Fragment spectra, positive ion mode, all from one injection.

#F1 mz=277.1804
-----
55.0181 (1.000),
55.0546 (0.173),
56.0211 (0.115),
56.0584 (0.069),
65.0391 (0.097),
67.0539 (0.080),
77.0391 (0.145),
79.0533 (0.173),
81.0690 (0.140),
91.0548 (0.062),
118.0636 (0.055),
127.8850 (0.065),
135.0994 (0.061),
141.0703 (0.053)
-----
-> C17H25O3+; most likely C17H24O3 as [M+H]+. No structure assigned. (p = 0.75). RT 275 s.
Peak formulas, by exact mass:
- 141.0703 C11H9+
- 91.0548 C7H7+
- 81.0690 C6H9+
- 79.0533 C6H7+
- 77.0391 C6H5+
- 67.0539 C5H7+
- 65.0391 C5H5+
- 55.0546 C4H7+
- 55.0181 C3H3O+

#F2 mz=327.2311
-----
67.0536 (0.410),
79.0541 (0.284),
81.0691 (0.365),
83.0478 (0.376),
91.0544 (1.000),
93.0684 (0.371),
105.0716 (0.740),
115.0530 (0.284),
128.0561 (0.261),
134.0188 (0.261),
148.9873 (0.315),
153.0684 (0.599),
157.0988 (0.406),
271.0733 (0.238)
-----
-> Best ion formula, uncertain: C20H32NaO2+. Another ion of the same compound would help confirm this. RT 282 s.

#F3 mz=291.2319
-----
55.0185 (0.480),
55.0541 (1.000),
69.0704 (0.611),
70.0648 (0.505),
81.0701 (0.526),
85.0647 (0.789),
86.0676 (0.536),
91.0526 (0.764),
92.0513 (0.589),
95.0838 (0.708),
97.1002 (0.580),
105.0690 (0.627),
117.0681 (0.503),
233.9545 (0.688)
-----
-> Low-mass fragments fit 105.0690 C8H9+, 81.0701 C6H9+, 70.0648 C4H8N+, 69.0704 C5H9+, 55.0541 C4H7+, 55.0185 C3H3O+. RT 275 s.

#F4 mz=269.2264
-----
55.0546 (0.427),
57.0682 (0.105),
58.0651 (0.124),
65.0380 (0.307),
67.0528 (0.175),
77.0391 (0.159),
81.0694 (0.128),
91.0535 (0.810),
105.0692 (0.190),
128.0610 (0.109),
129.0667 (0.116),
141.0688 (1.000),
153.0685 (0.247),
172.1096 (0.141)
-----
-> Best ion formula, uncertain: C20H29+. (p = 0.81). RT 294 s.
Peak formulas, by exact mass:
- 141.0688 C11H9+
- 128.0610 C10H8+•
- 105.0692 C8H9+
- 91.0535 C7H7+
- 81.0694 C6H9+
- 77.0391 C6H5+
- 65.0380 C5H5+
- 55.0546 C4H7+

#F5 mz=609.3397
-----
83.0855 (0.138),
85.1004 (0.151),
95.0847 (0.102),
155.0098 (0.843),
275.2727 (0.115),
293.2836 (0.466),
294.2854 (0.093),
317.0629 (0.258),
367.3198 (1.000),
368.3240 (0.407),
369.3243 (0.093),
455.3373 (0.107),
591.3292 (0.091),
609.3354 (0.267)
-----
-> Best ion formula, uncertain: C34H50NaO8+. A better scan would help confirm this. (p = 0.80). RT 284 s.
Ranked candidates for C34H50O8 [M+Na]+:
- Cc1cc(CCC(=O)OCCOCCOCCOC(=O)CCc2cc(C)c(O)c(C(C)(C)C)c2)cc(C(C)(C)C)c1O (30%)
- Cc1cc(CCC(=O)OCCOCCOCCOC(=O)CCc2cc(C)c(O)c(C(C)(C)C)c2)cc(CC(C)C)c1O (4%)
- Cc1cc(CCC(=O)OCCOCCOCCOC(=O)CCc2cc(C)c(O)c(CC(C)C)c2)cc(CC(C)C)c1O (3%)
- other (63%)
Peak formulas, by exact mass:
- 609.3354 C34H50NaO8+ (precursor)
- 591.3292 C34H48NaO7+ loss of H2O
- 455.3373 C26H47O6+
- 317.0629 C14H14NaO7+
- 293.2836 C20H37O+
- 275.2727 C20H35+
- 95.0847 C7H11+
- 85.1004 C6H13+
- 83.0855 C6H11+

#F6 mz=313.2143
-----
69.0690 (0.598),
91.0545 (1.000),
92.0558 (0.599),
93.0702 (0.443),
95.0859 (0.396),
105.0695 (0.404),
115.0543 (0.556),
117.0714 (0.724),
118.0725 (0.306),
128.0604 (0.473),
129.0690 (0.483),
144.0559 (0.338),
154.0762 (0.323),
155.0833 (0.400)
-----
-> Low-mass fragments fit 129.0690 C10H9+, 115.0543 C9H7+, 105.0695 C8H9+, 95.0859 C7H11+, 93.0702 C7H9+, 91.0545 C7H7+, 69.0690 C5H9+. RT 273 s.

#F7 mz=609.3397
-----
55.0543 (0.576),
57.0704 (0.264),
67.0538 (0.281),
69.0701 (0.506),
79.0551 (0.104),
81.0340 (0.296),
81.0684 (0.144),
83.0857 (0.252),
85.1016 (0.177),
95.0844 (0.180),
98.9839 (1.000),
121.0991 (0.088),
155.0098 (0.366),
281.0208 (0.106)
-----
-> Best ion formula, uncertain: C34H50NaO8+. A better scan would help confirm this. (p = 0.80). RT 284 s.
Ranked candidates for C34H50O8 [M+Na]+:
- Cc1cc(CCC(=O)OCCOCCOCCOC(=O)CCc2cc(C)c(O)c(C(C)(C)C)c2)cc(C(C)(C)C)c1O (30%)
- Cc1cc(CCC(=O)OCCOCCOCCOC(=O)CCc2cc(C)c(O)c(C(C)(C)C)c2)cc(CC(C)C)c1O (4%)
- Cc1cc(CCC(=O)OCCOCCOCCOC(=O)CCc2cc(C)c(O)c(CC(C)C)c2)cc(CC(C)C)c1O (3%)
- other (63%)
Peak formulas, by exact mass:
- 85.1016 C6H13+
- 83.0857 C6H11+
- 81.0340 C5H5O+
- 79.0551 C6H7+
- 69.0701 C5H9+
- 67.0538 C5H7+
- 57.0704 C4H9+
- 55.0543 C4H7+

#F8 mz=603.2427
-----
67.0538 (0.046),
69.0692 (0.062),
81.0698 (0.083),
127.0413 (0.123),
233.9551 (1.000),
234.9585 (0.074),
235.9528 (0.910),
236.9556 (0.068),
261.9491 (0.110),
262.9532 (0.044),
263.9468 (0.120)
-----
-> Low-mass fragments fit 81.0698 C6H9+, 69.0692 C5H9+. RT 279 s.

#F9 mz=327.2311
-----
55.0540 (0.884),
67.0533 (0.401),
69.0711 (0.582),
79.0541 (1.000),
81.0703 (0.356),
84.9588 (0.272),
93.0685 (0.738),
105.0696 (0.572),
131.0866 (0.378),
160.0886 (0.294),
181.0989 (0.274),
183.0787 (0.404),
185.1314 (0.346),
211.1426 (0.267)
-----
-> Low-mass fragments fit 105.0696 C8H9+, 81.0703 C6H9+, 79.0541 C6H7+, 67.0533 C5H7+, 55.0540 C4H7+. RT 280 s.

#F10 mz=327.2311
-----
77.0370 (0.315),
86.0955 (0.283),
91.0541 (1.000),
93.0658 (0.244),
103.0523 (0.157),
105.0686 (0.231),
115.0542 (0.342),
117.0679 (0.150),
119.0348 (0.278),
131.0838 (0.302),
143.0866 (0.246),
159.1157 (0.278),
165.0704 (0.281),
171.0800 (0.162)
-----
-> Low-mass fragments fit 115.0542 C9H7+, 91.0541 C7H7+, 86.0955 C5H12N+. RT 280 s.

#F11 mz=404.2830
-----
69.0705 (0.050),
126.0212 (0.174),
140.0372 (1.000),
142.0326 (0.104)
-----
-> C21H42NO4S+; most likely C21H41NO4S as [M+H]+. No structure assigned. A better scan would help confirm this. (p = 0.79). RT 293 s.
Ranked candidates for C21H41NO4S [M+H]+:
- 2-[methyl-[(Z)-octadec-9-enoyl]amino]ethanesulfonic acid, CCCCCCCCC=CCCCCCCCC(=O)N(C)CCS(=O)(=O)O (30%)
- other (70%)
Peak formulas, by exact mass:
- 142.0326 C6H8NOS+
- 140.0372 C3H10NO3S+
- 126.0212 C2H8NO3S+
- 69.0705 C5H9+

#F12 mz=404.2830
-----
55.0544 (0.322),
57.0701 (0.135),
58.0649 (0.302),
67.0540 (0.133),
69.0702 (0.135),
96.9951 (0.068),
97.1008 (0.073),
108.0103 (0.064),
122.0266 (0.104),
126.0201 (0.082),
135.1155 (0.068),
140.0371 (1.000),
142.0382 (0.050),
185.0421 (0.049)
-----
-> Likely 2-[methyl-[(Z)-octadec-9-enoyl]amino]ethanesulfonic acid, CCCCCCCCC=CCCCCCCCC(=O)N(C)CCS(=O)(=O)O or a close isomer (C21H41NO4S, [M+H]+). (p = 0.81). RT 293 s.
Ranked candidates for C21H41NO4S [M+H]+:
- 2-[methyl-[(Z)-octadec-9-enoyl]amino]ethanesulfonic acid, CCCCCCCCC=CCCCCCCCC(=O)N(C)CCS(=O)(=O)O (81%)
- other (19%)
Peak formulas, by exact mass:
- 140.0371 C3H10NO3S+
- 122.0266 C3H8NO2S+
- 97.1008 C7H13+
- 96.9951 CH5O3S+
- 69.0702 C5H9+
- 67.0540 C5H7+
- 58.0649 C3H8N+
- 57.0701 C4H9+
- 55.0544 C4H7+

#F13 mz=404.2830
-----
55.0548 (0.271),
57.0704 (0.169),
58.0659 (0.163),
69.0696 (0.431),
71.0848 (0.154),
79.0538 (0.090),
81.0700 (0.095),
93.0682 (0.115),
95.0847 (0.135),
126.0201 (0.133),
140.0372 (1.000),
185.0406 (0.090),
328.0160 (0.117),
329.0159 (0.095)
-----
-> C21H42NO4S+; most likely C21H41NO4S as [M+H]+. No structure assigned. Likely class: Fatty Acyls. (p = 0.81). RT 295 s.
Ranked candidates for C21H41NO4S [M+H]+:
- 2-[methyl-[(Z)-octadec-9-enoyl]amino]ethanesulfonic acid, CCCCCCCCC=CCCCCCCCC(=O)N(C)CCS(=O)(=O)O (38%)
- other (62%)
Peak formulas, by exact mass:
- 140.0372 C3H10NO3S+
- 95.0847 C7H11+
- 81.0700 C6H9+
- 79.0538 C6H7+
- 71.0848 C5H11+
- 69.0696 C5H9+
- 58.0659 C3H8N+
- 57.0704 C4H9+
- 55.0548 C4H7+

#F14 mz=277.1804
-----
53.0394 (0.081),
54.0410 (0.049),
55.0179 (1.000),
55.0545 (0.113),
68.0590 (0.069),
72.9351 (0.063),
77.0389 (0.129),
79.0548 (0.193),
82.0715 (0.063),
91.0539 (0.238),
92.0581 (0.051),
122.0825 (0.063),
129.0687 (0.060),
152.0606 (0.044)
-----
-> C17H25O3+; most likely C17H24O3 as [M+H]+. No structure assigned. (p = 0.74). RT 278 s.
Peak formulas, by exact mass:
- 91.0539 C7H7+
- 79.0548 C6H7+
- 77.0389 C6H5+
- 55.0545 C4H7+
- 55.0179 C3H3O+
- 53.0394 C4H5+

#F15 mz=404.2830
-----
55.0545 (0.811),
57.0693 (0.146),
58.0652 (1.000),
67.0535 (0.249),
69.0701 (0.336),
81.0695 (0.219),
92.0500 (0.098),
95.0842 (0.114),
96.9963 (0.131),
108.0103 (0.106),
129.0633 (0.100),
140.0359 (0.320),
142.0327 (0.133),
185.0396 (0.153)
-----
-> C21H42NO4S+; most likely C21H41NO4S as [M+H]+. No structure assigned. (p = 0.75). RT 293 s.
Ranked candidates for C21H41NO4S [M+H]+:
- 2-[methyl-[(Z)-octadec-9-enoyl]amino]ethanesulfonic acid, CCCCCCCCC=CCCCCCCCC(=O)N(C)CCS(=O)(=O)O (38%)
- other (62%)
Peak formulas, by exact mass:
- 142.0327 C6H8NOS+
- 96.9963 CH5O3S+
- 92.0500 C6H6N+
- 81.0695 C6H9+
- 69.0701 C5H9+
- 67.0535 C5H7+
- 58.0652 C3H8N+
- 57.0693 C4H9+
- 55.0545 C4H7+

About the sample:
Source: Tunicata
Mass spectrometer: 6545 Q-TOF LC/MS
Preparation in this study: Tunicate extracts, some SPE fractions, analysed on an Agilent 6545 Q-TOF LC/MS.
Method: Agilent 6545 Q-TOF LC/MS
Material: tunicate
Data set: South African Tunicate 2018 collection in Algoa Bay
